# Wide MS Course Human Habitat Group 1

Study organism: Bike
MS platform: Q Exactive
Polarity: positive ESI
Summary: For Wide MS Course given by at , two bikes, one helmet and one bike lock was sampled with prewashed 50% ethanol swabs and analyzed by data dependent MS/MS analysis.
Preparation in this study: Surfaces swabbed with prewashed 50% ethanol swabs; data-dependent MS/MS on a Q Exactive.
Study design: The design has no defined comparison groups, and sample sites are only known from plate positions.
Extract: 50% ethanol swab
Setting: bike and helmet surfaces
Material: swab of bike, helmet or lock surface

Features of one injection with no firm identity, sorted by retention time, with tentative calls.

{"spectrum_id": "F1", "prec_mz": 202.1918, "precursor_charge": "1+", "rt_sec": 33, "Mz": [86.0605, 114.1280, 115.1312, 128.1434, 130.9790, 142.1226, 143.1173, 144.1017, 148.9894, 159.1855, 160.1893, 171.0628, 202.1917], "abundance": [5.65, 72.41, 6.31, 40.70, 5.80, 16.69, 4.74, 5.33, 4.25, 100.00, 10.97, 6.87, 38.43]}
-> Ranked ion formulas (unconfirmed): C10H24N3O+ (score 0.33, explains 55%). Mass differences fit HNCO to 159.1855. Fragments with one fitting formula: 159.1855 C9H23N2+, 142.1226 C8H16NO+, 128.1434 C8H18N+, 114.1280 C7H16N+, 86.0605 C4H8NO+.

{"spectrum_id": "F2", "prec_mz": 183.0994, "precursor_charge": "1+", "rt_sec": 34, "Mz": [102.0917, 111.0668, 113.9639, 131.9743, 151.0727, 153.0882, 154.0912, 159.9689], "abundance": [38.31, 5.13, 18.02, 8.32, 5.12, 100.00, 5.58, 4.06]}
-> Likely formula C6H10N6O ([M+H]+, ion C6H11N6O+). Confidence 0.72.
Peak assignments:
- 111.0668 C4H7N4+ (loss of C2H4N2O)

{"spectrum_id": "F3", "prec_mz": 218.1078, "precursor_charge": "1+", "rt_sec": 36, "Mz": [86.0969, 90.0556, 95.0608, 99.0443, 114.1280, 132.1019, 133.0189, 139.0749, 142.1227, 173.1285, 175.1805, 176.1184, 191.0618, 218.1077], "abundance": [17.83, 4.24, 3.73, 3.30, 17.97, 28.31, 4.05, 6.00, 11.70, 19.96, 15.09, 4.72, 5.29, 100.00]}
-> Fragments with one fitting formula: 173.1285 C8H17N2O2+, 142.1227 C8H16NO+, 95.0608 C5H7N2+, 86.0969 C5H12N+. Commonly read as 86.0969 (leucine or isoleucine immonium), though other structures fit.

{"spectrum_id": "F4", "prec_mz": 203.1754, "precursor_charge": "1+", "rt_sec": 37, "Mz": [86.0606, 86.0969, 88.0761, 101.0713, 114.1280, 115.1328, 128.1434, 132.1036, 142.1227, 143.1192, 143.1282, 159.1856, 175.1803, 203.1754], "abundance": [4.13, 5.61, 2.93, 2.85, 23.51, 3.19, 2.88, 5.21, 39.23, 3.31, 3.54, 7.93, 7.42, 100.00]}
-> Best ion formula, uncertain: C10H23N2O2+. Confidence 0.65.
Peak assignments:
- 86.0606 C4H8NO+ (loss of C6H15NO)
- 86.0969 C5H12N+ (loss of C5H11NO2)
- 88.0761 C4H10NO+ (loss of C6H13NO)
- 101.0713 C4H9N2O+ (loss of C6H14O)
- 114.1280 C7H16N+ (loss of C3H7NO2)
- 128.1434 C8H18N+ (loss of C2H5NO2)
- 142.1227 C8H16NO+ (loss of C2H7NO)
- 159.1856 C9H23N2+ (loss of CO2)
- 175.1803 C9H23N2O+ (loss of CO)
- 203.1754 precursor

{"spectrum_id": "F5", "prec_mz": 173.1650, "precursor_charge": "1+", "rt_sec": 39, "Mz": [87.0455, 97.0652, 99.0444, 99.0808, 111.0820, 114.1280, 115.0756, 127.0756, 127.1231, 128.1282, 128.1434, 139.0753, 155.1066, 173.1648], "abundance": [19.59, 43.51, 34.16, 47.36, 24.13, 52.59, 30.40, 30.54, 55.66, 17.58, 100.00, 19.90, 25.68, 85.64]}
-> Likely formula C9H20N2O ([M+H]+, ion C9H21N2O+).

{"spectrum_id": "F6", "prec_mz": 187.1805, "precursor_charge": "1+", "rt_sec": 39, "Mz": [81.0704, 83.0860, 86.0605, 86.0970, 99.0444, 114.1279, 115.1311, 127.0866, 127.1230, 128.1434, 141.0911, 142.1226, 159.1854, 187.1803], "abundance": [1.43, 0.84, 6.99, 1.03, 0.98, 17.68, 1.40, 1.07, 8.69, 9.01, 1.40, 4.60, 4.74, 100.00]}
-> Likely formula C10H22N2O ([M+H]+, ion C10H23N2O+). Confidence 0.85.
Peak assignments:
- 81.0704 C6H9+ (loss of C4H14N2O)
- 83.0860 C6H11+ (loss of C4H12N2O)
- 86.0605 C4H8NO+ (loss of C6H15N)
- 86.0970 C5H12N+ (loss of C5H11NO)
- 114.1279 C7H16N+ (loss of C3H7NO)
- 127.1230 C7H15N2+ (loss of C3H8O)
- 128.1434 C8H18N+ (loss of C2H5NO)
- 142.1226 C8H16NO+ (loss of C2H7N)
- 159.1854 C9H23N2+ (loss of CO)
- 187.1803 precursor

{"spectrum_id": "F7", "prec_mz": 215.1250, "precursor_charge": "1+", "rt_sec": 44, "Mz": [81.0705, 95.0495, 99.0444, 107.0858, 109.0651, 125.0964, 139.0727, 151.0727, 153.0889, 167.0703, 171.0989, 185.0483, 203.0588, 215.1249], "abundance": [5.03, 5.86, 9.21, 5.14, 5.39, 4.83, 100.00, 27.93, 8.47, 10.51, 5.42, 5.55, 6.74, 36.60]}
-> Likely formula C7H14N6O2 ([M+H]+, ion C7H15N6O2+). A better scan would help confirm this. Confidence 0.93.
Ranked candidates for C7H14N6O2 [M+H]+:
- 2-N,2-N-bis(methoxymethyl)-1,3,5-triazine-2,4,6-triamine, COCN(COC)c1nc(N)nc(N)n1, p=0.30
- 2-N,4-N-bis(methoxymethyl)-1,3,5-triazine-2,4,6-triamine, COCNc1nc(N)nc(NCOC)n1, p=0.27
- not listed, p=0.43

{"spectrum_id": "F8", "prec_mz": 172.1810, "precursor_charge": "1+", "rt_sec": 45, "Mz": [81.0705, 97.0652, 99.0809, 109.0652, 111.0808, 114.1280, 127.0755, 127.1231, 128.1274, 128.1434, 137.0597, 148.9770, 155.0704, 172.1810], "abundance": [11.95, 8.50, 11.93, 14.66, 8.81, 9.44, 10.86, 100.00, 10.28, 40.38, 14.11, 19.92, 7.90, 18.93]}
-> Best ion formula, uncertain: C9H22N3+. Confidence 0.79.
Peak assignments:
- 81.0705 C6H9+ (loss of C3H13N3)
- 114.1280 C7H16N+ (loss of C2H6N2)
- 127.1231 C7H15N2+ (loss of C2H7N)
- 128.1434 C8H18N+ (loss of CH4N2)
- 172.1810 precursor

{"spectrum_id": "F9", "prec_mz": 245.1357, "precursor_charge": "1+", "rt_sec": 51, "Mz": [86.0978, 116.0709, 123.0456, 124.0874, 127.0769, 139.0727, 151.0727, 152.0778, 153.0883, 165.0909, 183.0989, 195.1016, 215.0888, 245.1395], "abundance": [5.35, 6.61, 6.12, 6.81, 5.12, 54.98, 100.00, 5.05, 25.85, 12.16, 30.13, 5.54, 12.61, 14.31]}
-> Best ion formula, uncertain: C8H17N6O3+. Confidence 0.66.
Ranked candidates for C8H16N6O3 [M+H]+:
- COCNc1nc(NCO)nc(NCOC)n1, p=0.30
- COCN(COC)c1nc(N)nc(NCO)n1, p=0.11
- COCNc1nc(N)nc(N(CO)COC)n1, p=0.06
- not listed, p=0.53
Peak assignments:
- 116.0709 C5H10NO2+ (loss of C3H7N5O)
- 124.0874 C6H10N3+ (loss of C2H7N3O3)
- 183.0989 C6H11N6O+ (loss of C2H6O2)
- 215.0888 C6H11N6O3+ (loss of C2H6)

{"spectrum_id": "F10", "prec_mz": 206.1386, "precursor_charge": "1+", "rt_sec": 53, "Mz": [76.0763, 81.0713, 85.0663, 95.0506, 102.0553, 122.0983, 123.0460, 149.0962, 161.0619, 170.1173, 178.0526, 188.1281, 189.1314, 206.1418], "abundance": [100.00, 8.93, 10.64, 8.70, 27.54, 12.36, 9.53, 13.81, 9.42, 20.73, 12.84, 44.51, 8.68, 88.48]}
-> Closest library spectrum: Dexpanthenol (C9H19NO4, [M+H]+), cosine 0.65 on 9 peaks; too weak to name it. Ranked ion formulas (unconfirmed): C9H20NO4+ (score 0.91, explains 35%). Top candidate: [M+H]+ of C9H19NO4. Assuming C9H20NO4+: assigned ions: 188.1281 C9H18NO3+, 170.1173 C9H16NO2+, 102.0553 C4H8NO2+, 76.0763 C3H10NO+. Mass differences fit H2O to 188.1281, 2 H2O to 170.1173.

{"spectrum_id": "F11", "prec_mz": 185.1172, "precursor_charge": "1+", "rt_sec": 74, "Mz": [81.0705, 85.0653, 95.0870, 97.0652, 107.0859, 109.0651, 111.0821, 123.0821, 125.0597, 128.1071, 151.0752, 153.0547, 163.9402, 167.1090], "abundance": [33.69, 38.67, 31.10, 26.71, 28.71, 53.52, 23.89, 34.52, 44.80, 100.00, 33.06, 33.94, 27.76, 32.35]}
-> The ion is C10H17O3+. A better scan would help confirm this.

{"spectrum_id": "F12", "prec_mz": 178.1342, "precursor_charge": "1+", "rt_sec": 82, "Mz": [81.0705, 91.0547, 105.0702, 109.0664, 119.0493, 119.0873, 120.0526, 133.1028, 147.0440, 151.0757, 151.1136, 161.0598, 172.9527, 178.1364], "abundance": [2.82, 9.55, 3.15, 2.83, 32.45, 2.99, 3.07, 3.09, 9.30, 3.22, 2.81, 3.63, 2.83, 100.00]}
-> Fragments with one fitting formula: 105.0702 C8H9+, 91.0547 C7H7+, 81.0705 C6H9+. Commonly read as 91.0547 (benzyl or tropylium), though other structures fit.

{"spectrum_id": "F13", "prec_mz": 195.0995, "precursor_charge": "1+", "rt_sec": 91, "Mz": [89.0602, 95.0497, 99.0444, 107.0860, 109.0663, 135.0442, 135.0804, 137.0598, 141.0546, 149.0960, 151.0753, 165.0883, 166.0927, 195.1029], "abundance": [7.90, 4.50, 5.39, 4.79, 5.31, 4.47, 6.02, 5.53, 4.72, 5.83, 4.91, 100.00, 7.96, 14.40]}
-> Likely formula C11H14O3 ([M+H]+, ion C11H15O3+).

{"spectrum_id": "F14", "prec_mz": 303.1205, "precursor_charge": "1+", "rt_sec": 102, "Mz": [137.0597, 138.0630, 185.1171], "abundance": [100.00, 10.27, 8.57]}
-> Ranked ion formulas (unconfirmed): C10H24O8P+ (score 0.33, explains 75%); C15H20NaO5+ (score 0.09, explains 87%).

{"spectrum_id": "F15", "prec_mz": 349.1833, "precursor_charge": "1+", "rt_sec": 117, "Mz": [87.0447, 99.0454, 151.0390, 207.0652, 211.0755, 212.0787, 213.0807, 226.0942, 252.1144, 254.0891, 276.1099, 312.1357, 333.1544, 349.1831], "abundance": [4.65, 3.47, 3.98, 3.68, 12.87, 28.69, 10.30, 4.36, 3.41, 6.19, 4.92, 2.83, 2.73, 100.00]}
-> Best ion formula, uncertain: C14H30NaO8+. Another ion of the same compound would help confirm this.
